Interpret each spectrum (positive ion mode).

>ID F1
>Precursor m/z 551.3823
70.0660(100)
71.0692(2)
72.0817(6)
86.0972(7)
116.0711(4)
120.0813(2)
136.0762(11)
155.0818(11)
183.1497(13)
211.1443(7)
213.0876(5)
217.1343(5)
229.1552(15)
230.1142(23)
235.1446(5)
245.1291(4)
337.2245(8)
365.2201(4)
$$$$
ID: Tentative composition C29H51N4O6+. Estimated probability 0.59. Elutes at 606 s.
Annotated peaks: m/z 70.0660 C4H8N+ | m/z 72.0817 C4H10N+ | m/z 86.0972 C5H12N+ | m/z 116.0711 C5H10NO2+ | m/z 136.0762 C8H10NO+ | m/z 155.0818 C7H11N2O2+ | m/z 183.1497 C10H19N2O+ | m/z 211.1443 C11H19N2O2+ | m/z 213.0876 C9H13N2O4+ | m/z 217.1343 C13H17N2O+ | m/z 229.1552 C11H21N2O3+ | m/z 230.1142 C9H16N3O4+ | m/z 235.1446 C13H19N2O2+ | m/z 245.1291 C14H17N2O2+ | m/z 337.2245 C17H29N4O3+

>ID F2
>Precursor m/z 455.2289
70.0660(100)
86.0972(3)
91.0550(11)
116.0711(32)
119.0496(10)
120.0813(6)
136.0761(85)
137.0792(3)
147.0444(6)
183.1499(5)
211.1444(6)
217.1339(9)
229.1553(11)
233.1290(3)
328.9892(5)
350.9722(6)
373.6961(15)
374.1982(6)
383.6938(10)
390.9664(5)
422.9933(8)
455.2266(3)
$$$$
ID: Fragments with one fitting formula: 136.0761 C8H10NO+, 120.0813 C8H10N+, 116.0711 C5H10NO2+, 91.0550 C7H7+. Elutes at 604 s.

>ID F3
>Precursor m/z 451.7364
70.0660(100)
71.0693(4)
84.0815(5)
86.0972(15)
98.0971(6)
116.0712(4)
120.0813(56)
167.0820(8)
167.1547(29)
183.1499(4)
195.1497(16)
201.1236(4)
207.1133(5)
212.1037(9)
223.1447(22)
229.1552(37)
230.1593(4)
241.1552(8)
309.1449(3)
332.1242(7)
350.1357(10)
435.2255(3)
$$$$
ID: Fragments with one fitting formula: 167.1547 C10H19N2+, 167.0820 C8H11N2O2+, 120.0813 C8H10N+, 98.0971 C6H12N+, 86.0972 C5H12N+, 84.0815 C5H10N+. Elutes at 607 s.

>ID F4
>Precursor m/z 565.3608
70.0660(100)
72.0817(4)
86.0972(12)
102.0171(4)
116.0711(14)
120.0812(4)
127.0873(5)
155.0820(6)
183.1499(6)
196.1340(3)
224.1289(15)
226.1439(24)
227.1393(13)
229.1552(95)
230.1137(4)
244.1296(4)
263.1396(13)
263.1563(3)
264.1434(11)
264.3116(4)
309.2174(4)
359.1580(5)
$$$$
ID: Fragments with one fitting formula: 155.0820 C7H11N2O2+, 116.0711 C5H10NO2+, 86.0972 C5H12N+. Elutes at 605 s.

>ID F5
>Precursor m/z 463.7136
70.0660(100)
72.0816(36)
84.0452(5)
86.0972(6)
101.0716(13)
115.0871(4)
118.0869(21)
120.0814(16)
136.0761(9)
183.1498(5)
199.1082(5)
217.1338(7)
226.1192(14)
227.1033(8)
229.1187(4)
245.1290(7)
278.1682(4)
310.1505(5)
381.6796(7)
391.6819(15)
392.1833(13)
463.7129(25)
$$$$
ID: Fragments with one fitting formula: 136.0761 C8H10NO+, 120.0814 C8H10N+, 118.0869 C5H12NO2+, 101.0716 C4H9N2O+, 86.0972 C5H12N+, 84.0452 C4H6NO+, 72.0816 C4H10N+. Elutes at 604 s.

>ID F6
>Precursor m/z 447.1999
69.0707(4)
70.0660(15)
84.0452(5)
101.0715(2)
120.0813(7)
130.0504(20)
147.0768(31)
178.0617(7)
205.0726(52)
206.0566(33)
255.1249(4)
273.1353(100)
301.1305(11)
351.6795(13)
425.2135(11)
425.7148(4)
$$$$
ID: Tentative composition C20H27N6O6+. Estimated probability 0.70. Elutes at 607 s.
Annotated peaks: m/z 70.0660 C4H8N+ | m/z 84.0452 C4H6NO+ | m/z 120.0813 C8H10N+ | m/z 130.0504 C5H8NO3+ | m/z 147.0768 C5H11N2O3+ | m/z 178.0617 C8H8N3O2+ | m/z 205.0726 C9H9N4O2+ | m/z 206.0566 C9H8N3O3+ | m/z 255.1249 C14H15N4O+ | m/z 301.1305 C15H17N4O3+
Structure candidates for C20H26N6O6 [M+H]+, most likely first: NC(=O)CCC(NC(=O)C(Cc1cnc[nH]1)NC(=O)C(N)Cc1ccc(O)cc1)C(=O)O 16% | NC(=O)CCC(NC(=O)C(Cc1ccc(O)cc1)NC(=O)C(N)Cc1cnc[nH]1)C(=O)O 11% | other 73%

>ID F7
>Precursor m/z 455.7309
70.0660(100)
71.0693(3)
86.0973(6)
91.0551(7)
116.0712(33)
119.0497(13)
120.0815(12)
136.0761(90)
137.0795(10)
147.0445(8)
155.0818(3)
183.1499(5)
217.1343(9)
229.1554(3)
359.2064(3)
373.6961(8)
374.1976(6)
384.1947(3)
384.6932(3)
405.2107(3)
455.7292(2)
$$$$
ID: Fragments with one fitting formula: 136.0761 C8H10NO+, 120.0815 C8H10N+, 116.0712 C5H10NO2+, 91.0551 C7H7+, 86.0973 C5H12N+. Elutes at 611 s.

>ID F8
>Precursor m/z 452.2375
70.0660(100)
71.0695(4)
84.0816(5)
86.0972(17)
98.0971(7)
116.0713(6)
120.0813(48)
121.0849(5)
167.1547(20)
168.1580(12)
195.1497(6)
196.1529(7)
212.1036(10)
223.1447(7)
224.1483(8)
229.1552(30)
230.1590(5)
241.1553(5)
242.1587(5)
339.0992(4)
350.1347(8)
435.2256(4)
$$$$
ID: Fragments with one fitting formula: 167.1547 C10H19N2+, 120.0813 C8H10N+, 116.0713 C5H10NO2+, 98.0971 C6H12N+, 86.0972 C5H12N+. Elutes at 610 s.

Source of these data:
Organism: Pseudomonas putida
Instrument: Q Exactive
Preparation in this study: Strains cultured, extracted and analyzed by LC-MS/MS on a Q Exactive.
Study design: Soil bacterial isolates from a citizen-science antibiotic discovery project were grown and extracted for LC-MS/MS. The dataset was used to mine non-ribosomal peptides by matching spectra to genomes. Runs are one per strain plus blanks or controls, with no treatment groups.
Strain: NA-1
Study: Tiny Earth JGI strains Batch 1
Keywords: Tiny Earth, JGI, Antibiotic Discovery
